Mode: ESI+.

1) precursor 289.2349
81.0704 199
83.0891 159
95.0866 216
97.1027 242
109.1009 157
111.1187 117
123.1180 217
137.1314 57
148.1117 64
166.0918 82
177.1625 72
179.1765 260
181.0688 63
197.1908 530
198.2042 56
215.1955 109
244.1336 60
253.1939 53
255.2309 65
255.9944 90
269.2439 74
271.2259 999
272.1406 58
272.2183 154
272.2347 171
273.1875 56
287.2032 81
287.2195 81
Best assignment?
Probably MG 13:0, C16H32O4, as [M+H]+. Estimated probability 0.75. RT = 6.0 min.
Assigned peaks: 271.2259 C16H31O3+ loss of H2O | 197.1908 C13H25O+ loss of C3H8O3 | 177.1625 C13H21+ | 137.1314 C10H17+ | 109.1009 C8H13+ | 95.0866 C7H11+ | 81.0704 C6H9+

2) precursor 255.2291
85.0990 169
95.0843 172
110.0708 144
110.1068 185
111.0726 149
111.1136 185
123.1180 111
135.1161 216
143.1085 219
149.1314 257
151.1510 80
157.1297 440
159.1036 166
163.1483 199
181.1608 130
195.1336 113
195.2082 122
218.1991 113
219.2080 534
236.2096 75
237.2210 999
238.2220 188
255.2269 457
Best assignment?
The ion is C16H31O2+. This scan alone may not settle the call. Much of the strong signal is not assigned to this ion. RT = 6.0 min

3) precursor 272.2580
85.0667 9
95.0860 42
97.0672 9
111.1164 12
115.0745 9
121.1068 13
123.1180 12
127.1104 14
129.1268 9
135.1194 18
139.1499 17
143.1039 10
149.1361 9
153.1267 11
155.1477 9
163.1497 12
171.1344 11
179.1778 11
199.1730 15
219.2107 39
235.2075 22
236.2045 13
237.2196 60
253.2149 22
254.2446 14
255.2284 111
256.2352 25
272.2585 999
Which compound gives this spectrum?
The ion is C16H34NO2+. RT = 6.1 min

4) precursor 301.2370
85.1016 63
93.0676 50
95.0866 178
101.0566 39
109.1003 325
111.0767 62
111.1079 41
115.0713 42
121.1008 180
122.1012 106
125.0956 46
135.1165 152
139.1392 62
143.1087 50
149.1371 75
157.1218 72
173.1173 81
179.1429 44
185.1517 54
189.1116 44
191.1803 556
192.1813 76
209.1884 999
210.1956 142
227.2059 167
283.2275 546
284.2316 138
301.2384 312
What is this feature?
Ion C17H33O4+, likely [M+H]+ of C17H32O4; structure open. Class: Glycerolipids. Estimated probability 0.82. RT = 6.1 min.
Assigned peaks: 301.2384 C17H33O4+ precursor | 283.2275 C17H31O3+ loss of H2O | 209.1884 C14H25O+ loss of C3H8O3 | 191.1803 C14H23+ | 189.1116 C9H17O4+ | 173.1173 C9H17O3+ | 157.1218 C9H17O2+ | 135.1165 C10H15+ | 125.0956 C8H13O+ | 121.1008 C9H13+ | 109.1003 C8H13+ | 95.0866 C7H11+ | 85.1016 C6H13+

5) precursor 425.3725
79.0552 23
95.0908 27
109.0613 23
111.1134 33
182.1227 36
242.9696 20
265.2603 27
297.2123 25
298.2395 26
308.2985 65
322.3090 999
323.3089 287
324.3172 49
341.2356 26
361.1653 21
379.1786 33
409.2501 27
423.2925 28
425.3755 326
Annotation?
Ion C25H49N2O3+, likely [M+H]+ of C25H48N2O3; structure open. This scan alone may not settle the call. Estimated probability 0.90. RT = 6.1 min.
Structure candidates, most likely first: CCCCCCCCC=CCCCCCCCC(=O)NCCC[N+](C)(C)CC(=O)[O-] as [M+H]+ (0.34) | CCCCCCCCC=CCCCCCCCC(=O)NCCC[N+](C)(C)CC(=O)O as [M]+ (0.17) | CCCCCCC=CCCCCCCCCCC(=O)NCCC[N+](C)(C)CC(=O)[O-] as [M+H]+ (0.05) | not listed (0.44)
Assigned peaks: 425.3755 C25H49N2O3+ precursor | 322.3090 C21H40NO+

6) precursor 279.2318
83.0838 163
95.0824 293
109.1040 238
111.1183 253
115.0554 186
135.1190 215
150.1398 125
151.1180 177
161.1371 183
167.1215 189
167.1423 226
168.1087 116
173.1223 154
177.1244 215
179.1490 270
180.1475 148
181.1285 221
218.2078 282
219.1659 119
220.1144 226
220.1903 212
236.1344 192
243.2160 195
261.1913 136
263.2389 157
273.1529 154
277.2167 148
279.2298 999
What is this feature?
Best ion formula, uncertain: C18H31O2+. Much of the strong signal is not assigned to this ion. RT = 6.1 min

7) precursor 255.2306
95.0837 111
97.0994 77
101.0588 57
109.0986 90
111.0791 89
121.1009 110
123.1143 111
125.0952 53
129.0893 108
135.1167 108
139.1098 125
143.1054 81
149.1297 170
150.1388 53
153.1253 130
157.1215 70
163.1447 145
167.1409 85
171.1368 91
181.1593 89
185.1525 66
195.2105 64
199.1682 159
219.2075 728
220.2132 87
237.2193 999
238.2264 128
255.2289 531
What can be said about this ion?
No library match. Formula: undetermined. Precursor loses H2O to 237.2193, C4H8 to 199.1682. RT = 6.1 min

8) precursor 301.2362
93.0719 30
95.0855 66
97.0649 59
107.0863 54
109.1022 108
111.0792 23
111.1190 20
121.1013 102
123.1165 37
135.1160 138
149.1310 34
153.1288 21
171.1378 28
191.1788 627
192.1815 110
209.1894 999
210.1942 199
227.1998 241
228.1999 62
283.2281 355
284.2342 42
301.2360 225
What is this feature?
Tentatively the lipid MG 14:1 (C17H32O4, [M+H]+). Estimated probability 0.51. RT = 6.1 min.
Assigned peaks: 301.2360 C17H33O4+ precursor | 283.2281 C17H31O3+ loss of H2O | 227.1998 C14H27O2+ loss of C3H6O2 | 209.1894 C14H25O+ loss of C3H8O3 | 191.1788 C14H23+ | 135.1160 C10H15+ | 121.1013 C9H13+ | 109.1022 C8H13+ | 107.0863 C8H11+ | 97.0649 C6H9O+ | 95.0855 C7H11+

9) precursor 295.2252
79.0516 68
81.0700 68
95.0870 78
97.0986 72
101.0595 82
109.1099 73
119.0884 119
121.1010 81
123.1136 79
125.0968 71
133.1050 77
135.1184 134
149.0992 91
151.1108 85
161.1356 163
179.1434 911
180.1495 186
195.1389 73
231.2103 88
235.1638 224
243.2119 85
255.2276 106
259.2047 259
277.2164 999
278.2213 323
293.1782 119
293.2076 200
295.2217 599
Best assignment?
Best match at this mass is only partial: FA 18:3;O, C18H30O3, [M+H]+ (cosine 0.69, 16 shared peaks). Formula candidates: C18H31O3+ 0.94. If right, neutral C18H30O3, [M+H]+. Under C18H31O3+: main product ions: 277.2164 C18H29O2+, 259.2047 C18H27O+, 231.2103 C17H27+, 195.1389 C12H19O2+, 179.1434 C12H19O+, 151.1108 C10H15O+, 125.0968 C8H13O+, 121.1010 C9H13+, 101.0595 C5H9O2+, 81.0700 C6H9+. Precursor loses H2O to 277.2164, 2 H2O to 259.2047. RT = 6.1 min

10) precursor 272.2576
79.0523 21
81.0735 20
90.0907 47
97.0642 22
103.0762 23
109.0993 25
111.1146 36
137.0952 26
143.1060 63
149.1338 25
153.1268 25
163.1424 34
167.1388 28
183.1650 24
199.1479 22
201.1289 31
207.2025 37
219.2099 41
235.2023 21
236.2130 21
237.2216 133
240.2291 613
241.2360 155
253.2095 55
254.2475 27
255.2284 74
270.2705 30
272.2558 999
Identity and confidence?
The ion is C16H34NO2+. This scan alone may not settle the call. RT = 6.1 min

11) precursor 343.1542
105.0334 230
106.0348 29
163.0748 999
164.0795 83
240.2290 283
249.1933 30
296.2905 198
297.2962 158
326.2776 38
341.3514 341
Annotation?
[M+H]+ of C20H22O5; probably Di(propylene glycol) dibenzoate, CC(COCC(C)OC(=O)c1ccccc1)OC(=O)c1ccccc1 or a near isomer. Estimated probability 0.75. RT = 6.1 min.
Structure candidates for C20H22O5 [M+H]+, most likely first: Di(propylene glycol) dibenzoate, CC(COCC(C)OC(=O)c1ccccc1)OC(=O)c1ccccc1 (0.43) | 2-(2-benzoyloxypropoxy)propyl benzoate, CC(COC(=O)c1ccccc1)OCC(C)OC(=O)c1ccccc1 (0.10) | 3-(3-benzoyloxypropoxy)propyl benzoate, O=C(OCCCOCCCOC(=O)c1ccccc1)c1ccccc1 (0.06) | not listed (0.41)
Assigned peaks: 163.0748 C10H11O2+ | 105.0334 C7H5O+

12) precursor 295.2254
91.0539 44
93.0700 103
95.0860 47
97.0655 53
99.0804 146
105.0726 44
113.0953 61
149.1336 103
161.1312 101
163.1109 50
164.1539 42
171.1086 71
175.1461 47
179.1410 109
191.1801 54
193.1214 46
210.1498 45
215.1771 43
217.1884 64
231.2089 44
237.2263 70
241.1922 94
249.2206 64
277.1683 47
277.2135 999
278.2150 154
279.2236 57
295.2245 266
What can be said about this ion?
Ion C18H31O3+, likely [M+H]+ of C18H30O3; structure open. Estimated probability 0.85. RT = 6.1 min.
Assigned peaks: 295.2245 C18H31O3+ precursor | 277.2135 C18H29O2+ loss of H2O | 249.2206 C17H29O+ loss of CH2O2 | 231.2089 C17H27+ loss of CH2O2 + H2O | 193.1214 C12H17O2+ | 191.1801 C14H23+ | 163.1109 C11H15O+ | 161.1312 C12H17+ | 113.0953 C7H13O+ | 99.0804 C6H11O+ | 97.0655 C6H9O+ | 95.0860 C7H11+ | 93.0700 C7H9+ | 91.0539 C7H7+

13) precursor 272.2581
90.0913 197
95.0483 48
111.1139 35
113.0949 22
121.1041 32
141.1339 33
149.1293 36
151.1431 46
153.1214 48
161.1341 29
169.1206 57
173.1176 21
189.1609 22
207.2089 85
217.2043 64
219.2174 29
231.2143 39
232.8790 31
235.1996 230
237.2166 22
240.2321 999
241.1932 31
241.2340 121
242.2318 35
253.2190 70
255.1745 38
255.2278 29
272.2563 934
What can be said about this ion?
Ion C16H34NO2+, likely [M+H]+ of C16H33NO2; structure open. This scan alone may not settle the call. Estimated probability 0.78. RT = 6.1 min.
Assigned peaks: 272.2563 C16H34NO2+ precursor | 240.2321 C15H30NO+ loss of CH4O | 207.2089 C15H27+ loss of CH7NO2 | 95.0483 C6H7O+ | 90.0913 C4H12NO+

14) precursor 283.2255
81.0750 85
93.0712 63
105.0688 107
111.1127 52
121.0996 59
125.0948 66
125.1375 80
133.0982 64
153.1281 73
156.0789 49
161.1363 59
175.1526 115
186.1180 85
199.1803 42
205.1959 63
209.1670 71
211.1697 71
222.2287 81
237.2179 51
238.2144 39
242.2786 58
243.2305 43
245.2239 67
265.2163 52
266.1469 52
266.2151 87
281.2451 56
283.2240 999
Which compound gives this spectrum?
Best ion formula, uncertain: C17H31O3+. RT = 6.1 min

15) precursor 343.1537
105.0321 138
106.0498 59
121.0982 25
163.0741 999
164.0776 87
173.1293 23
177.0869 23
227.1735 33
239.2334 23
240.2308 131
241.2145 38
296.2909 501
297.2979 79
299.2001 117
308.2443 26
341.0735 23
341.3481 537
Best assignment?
Di(propylene glycol) dibenzoate, CC(COCC(C)OC(=O)c1ccccc1)OC(=O)c1ccccc1 or a close isomer (C20H22O5, [M+H]+). Much of the strong signal is not assigned to this ion. RT = 6.2 min

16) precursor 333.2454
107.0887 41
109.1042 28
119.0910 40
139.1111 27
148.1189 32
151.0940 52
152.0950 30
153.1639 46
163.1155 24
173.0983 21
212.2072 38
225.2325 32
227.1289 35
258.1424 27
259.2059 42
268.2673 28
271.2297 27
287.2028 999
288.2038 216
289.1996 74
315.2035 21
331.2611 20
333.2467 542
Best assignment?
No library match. Formula candidates: C18H37O3S+ 0.12. Precursor loses C2H6O to 287.2028. RT = 6.2 min

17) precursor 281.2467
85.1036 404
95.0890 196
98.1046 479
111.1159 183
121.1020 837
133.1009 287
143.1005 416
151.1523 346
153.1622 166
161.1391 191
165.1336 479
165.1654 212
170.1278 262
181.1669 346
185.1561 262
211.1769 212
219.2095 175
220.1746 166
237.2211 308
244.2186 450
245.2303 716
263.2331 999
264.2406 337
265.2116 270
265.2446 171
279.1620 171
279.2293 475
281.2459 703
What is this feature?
Best ion formula, uncertain: C18H33O2+. RT = 6.2 min

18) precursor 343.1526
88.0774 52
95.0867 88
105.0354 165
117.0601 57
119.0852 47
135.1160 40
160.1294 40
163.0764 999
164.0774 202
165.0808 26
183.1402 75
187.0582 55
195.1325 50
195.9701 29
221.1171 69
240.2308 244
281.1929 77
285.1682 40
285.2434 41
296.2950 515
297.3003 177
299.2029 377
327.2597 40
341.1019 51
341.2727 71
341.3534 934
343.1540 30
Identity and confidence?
The ion is C20H23O5+. This scan alone may not settle the call. Much of the strong signal is not assigned to this ion. RT = 6.2 min

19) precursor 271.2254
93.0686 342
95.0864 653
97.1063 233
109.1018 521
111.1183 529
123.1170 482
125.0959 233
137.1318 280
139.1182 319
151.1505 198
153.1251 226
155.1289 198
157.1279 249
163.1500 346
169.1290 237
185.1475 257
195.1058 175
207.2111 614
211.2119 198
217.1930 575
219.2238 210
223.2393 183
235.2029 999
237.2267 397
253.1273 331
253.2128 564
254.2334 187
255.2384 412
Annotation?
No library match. Formula: undetermined. Precursor loses 2 H2O to 235.2029, 3 H2O to 217.1930, CH2O2 + H2O to 207.2111. Low-mass fragments fit 123.1170 C9H15+, 109.1018 C8H13+, 95.0864 C7H11+. RT = 6.2 min

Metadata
Organism: Homo sapiens
Mass spectrometer: maXis
Preparation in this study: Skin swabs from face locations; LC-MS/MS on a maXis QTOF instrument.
Treatment: Colgate facial cleanser
Time: day 14, 4 hours after use
Material: facial skin swab
Title: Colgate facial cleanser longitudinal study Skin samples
Tags: Facial cleanser, skin, temporal
